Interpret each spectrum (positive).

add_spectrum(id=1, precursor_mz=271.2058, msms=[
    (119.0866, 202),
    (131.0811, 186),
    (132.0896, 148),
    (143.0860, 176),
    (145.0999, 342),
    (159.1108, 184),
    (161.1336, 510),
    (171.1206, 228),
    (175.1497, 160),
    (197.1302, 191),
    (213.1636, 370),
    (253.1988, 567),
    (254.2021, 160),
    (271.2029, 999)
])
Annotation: Low-mass fragments fit 143.0860 C11H11+. It comes off at 5.1 min.

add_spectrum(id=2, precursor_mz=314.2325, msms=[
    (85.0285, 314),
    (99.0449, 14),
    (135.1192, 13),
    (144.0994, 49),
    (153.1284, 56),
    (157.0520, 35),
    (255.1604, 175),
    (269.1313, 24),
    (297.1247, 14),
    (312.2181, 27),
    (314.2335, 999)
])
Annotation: Ion formula C17H32NO4+; adduct and structure open. This scan alone may not settle the call. It comes off at 5.2 min.

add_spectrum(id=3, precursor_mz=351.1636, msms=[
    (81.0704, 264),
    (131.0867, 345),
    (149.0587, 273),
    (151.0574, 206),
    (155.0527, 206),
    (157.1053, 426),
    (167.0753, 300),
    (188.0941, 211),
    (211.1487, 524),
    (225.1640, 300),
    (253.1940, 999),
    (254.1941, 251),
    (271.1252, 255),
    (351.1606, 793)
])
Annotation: Ion formula C19H27O4S+; adduct and structure open. This scan alone may not settle the call. It comes off at 5.2 min.

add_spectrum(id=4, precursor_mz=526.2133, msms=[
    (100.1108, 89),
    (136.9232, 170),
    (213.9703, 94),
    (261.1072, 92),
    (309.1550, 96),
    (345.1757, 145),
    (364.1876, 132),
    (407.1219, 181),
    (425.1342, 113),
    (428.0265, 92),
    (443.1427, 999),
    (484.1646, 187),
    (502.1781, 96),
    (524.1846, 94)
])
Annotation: Precursor loses C3H6 to 484.1646. It comes off at 5.2 min.

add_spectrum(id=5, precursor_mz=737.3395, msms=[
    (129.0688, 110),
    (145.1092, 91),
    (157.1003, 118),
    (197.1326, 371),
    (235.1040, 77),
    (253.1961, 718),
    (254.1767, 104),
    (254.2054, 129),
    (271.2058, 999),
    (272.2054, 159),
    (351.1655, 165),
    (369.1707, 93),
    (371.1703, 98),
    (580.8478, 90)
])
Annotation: Tentative composition C38H57O10S2+. Another ion of the same compound would help confirm this. (p = 0.77). It comes off at 5.2 min.

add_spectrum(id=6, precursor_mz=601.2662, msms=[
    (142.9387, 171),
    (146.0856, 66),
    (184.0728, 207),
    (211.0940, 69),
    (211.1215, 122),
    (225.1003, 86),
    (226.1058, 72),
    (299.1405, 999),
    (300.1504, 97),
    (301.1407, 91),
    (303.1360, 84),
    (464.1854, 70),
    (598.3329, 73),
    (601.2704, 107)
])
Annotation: Tentative composition C33H37N4O7+. Class: Tetrapyrroles and derivatives. (p = 0.55). It comes off at 5.2 min.

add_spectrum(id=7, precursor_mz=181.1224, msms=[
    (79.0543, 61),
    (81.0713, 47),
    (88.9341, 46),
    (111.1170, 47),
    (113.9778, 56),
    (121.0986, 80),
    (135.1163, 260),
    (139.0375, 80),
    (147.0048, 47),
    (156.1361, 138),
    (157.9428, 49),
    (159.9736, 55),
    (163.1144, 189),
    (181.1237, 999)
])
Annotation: Precursor loses CH2O2 to 135.1163. Ion formula C11H17O2+; adduct and structure open. It comes off at 5.2 min.

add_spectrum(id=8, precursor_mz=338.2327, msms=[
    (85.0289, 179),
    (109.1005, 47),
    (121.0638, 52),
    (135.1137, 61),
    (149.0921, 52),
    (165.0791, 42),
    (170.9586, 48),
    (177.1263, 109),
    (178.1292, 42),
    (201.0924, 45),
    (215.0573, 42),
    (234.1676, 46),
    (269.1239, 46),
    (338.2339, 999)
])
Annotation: Ion formula C19H32NO4+; adduct and structure open. It comes off at 5.2 min.

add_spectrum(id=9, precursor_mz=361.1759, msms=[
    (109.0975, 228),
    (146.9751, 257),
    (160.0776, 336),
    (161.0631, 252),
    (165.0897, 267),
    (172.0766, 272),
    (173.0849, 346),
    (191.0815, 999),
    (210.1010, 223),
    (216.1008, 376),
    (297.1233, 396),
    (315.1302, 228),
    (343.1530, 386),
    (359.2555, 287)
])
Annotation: Tentative composition C19H25N2O5+. It comes off at 5.2 min.

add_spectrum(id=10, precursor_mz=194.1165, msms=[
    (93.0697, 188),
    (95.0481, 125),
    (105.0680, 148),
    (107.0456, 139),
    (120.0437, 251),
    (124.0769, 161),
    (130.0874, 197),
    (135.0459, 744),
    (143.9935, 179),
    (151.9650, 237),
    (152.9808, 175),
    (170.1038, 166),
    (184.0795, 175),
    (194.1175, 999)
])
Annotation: Low-mass fragments fit 93.0697 C7H9+. It comes off at 5.3 min.

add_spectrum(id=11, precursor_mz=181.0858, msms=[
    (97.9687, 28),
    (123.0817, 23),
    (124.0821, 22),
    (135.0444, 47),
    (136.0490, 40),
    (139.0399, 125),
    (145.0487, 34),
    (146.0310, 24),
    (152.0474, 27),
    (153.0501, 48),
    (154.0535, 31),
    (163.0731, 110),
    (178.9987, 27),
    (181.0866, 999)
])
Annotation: Precursor loses C3H6 to 139.0399, C2H6O to 135.0444. Tentative composition C10H13O3+. It comes off at 5.3 min.

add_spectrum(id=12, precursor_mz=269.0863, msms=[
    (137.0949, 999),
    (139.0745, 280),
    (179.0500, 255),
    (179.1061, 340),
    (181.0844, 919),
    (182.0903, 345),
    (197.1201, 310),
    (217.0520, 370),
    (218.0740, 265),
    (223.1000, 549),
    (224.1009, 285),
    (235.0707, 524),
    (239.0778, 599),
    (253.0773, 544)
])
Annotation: No confident match or formula. It comes off at 5.3 min.

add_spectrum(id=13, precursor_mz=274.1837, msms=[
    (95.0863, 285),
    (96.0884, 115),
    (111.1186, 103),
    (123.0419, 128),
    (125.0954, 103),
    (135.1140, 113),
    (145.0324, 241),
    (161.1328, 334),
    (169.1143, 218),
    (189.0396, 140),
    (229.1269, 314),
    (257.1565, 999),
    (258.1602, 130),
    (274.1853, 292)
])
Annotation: Precursor loses NH3 to 257.1565. Tentative composition C14H28NO2S+. (p = 0.55). It comes off at 5.4 min.

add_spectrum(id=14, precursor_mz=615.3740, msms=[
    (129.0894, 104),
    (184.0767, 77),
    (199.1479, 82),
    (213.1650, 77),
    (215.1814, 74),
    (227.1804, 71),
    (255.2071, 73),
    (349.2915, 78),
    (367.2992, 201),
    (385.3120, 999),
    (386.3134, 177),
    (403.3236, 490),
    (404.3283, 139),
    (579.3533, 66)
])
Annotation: Tentative composition C32H55O11+. This scan alone may not settle the call. It comes off at 5.5 min.

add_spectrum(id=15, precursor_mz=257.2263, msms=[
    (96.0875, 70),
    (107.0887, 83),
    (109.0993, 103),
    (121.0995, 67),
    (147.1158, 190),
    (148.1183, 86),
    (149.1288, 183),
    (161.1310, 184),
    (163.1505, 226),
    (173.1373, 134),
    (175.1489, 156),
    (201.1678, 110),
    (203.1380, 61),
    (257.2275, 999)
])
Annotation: Tentative composition C19H29+. It comes off at 5.5 min.

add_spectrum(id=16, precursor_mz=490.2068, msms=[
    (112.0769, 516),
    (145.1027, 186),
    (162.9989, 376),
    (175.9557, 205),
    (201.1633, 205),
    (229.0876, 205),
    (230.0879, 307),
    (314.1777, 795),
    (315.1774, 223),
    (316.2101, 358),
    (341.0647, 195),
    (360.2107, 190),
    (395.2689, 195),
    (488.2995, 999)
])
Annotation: Tentative composition C25H32NO9+. This scan alone may not settle the call. Much of the strong signal is not assigned to this ion. It comes off at 5.5 min.

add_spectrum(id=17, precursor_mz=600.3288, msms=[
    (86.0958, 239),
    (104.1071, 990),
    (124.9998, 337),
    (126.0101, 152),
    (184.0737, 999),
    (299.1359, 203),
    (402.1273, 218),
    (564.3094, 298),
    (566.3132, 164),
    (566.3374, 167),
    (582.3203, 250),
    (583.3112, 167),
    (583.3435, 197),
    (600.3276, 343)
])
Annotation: Tentative composition C30H51NO9P+. (p = 0.76). It comes off at 5.6 min.

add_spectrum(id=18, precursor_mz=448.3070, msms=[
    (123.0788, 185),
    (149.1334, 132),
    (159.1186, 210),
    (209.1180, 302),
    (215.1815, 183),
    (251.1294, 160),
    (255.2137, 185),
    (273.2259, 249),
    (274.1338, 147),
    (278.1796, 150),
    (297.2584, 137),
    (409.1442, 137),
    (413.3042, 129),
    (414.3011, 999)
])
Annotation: Tentative composition C26H42NO5+. This scan alone may not settle the call. It comes off at 5.6 min.

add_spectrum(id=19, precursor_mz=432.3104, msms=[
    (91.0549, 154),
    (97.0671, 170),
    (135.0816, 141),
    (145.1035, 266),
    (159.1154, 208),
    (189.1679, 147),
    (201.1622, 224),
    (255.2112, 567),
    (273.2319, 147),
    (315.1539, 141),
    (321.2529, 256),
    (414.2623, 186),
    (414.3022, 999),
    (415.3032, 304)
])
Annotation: Ion formula C26H42NO4+; adduct and structure open. It comes off at 5.6 min.

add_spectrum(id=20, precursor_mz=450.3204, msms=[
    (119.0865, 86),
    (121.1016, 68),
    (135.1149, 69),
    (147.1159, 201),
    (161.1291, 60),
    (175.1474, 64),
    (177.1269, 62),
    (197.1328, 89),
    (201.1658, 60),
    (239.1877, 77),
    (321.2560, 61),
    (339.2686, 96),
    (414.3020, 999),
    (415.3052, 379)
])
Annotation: Ion formula C26H44NO5+; adduct and structure open. This scan alone may not settle the call. It comes off at 5.6 min.

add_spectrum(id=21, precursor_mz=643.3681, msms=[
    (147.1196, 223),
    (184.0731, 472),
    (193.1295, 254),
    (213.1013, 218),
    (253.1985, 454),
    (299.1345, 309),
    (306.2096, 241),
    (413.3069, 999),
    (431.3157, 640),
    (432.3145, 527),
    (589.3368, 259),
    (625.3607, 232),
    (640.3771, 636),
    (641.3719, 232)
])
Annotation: Precursor loses 3 H2O to 589.3368. It comes off at 5.6 min.

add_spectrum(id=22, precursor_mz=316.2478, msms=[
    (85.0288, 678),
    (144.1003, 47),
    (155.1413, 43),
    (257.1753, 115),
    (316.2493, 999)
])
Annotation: Ion formula C17H34NO4+; adduct and structure open. This scan alone may not settle the call. (p = 0.96). It comes off at 5.6 min.

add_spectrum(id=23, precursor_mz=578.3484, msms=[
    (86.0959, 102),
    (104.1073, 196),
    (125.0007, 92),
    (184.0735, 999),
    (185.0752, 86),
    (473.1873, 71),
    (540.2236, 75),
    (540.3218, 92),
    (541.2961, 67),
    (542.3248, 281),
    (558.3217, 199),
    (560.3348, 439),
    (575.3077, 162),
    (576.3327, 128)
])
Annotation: Low-mass fragments fit 104.1073 C5H14NO+, 86.0959 C5H12N+. Possible markers: 104.1073 (choline). Tentative formulas, best first: C35H48NO6+, score 0.88. It comes off at 5.6 min.

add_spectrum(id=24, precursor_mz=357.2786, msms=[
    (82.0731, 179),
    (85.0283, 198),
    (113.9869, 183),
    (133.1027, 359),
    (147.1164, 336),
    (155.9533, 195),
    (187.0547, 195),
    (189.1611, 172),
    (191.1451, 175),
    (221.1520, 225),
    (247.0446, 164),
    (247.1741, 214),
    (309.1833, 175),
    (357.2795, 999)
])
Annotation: Tentative composition C24H37O2+. This scan alone may not settle the call. Much of the strong signal is not assigned to this ion. It comes off at 5.6 min.

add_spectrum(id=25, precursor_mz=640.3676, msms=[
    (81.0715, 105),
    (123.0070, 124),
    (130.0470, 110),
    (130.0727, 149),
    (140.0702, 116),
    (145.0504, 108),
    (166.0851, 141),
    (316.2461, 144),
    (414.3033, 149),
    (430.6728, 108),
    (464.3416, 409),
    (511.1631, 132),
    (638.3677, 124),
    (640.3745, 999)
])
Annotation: Low-mass fragments fit 140.0702 C7H10NO2+. It comes off at 5.6 min.

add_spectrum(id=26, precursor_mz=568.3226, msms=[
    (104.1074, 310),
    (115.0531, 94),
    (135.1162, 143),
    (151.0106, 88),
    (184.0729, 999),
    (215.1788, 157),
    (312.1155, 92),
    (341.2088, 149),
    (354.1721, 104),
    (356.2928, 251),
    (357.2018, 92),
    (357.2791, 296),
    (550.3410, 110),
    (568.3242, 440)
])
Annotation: Tentative composition C26H51NO10P+. This scan alone may not settle the call. (p = 0.73). It comes off at 5.7 min.

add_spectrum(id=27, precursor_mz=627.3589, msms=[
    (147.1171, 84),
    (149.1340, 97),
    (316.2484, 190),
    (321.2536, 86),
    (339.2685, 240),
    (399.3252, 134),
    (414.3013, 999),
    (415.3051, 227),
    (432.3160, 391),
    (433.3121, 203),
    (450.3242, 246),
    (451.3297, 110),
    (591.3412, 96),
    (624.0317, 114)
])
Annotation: Tentative composition C32H52NO11+. What was isolated is the M+1 isotope of that ion. (p = 0.58). It comes off at 5.7 min.

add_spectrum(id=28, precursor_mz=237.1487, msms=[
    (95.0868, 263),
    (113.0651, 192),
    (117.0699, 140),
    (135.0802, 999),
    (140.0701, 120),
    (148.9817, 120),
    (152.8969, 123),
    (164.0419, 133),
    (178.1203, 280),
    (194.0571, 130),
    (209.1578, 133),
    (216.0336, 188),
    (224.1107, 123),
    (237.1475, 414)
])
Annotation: Ion formula C14H21O3+; adduct and structure open. It comes off at 5.7 min.

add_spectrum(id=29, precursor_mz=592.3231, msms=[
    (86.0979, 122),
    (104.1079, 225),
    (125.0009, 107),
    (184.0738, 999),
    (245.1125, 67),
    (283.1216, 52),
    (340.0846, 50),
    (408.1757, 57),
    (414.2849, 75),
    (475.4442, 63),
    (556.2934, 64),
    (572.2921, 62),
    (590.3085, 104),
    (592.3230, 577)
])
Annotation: C28H51NO10P+; most likely C28H50NO10P as [M+H]+. No structure assigned. This scan alone may not settle the call. (p = 0.74). It comes off at 5.7 min.
Candidates for C28H50NO10P [M+H]+, with the chance of each: 2-(prostaglandin H2)-glycero-3-phosphocholine, CCCCCC(O)C=CC1C2CC(OO2)C1CC=CCCCC(=O)OC(CO)COP(=O)([O-])OCC[N+](C)(C)C (0.28) | 2-(prostaglandin E2)-glycero-3-phosphocholine, CCCCCC(O)C=CC1C(O)CC(=O)C1CC=CCCCC(=O)OC(CO)COP(=O)([O-])OCC[N+](C)(C)C (0.23) | something else (0.49)

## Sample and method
Sample origin: Homo sapiens
Mass spectrometer: maXis 4G
Preparation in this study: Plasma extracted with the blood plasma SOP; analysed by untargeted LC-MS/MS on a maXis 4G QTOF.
Material: blood plasma
Clinical group: healthy
Project: Nobel twin study blood plasma
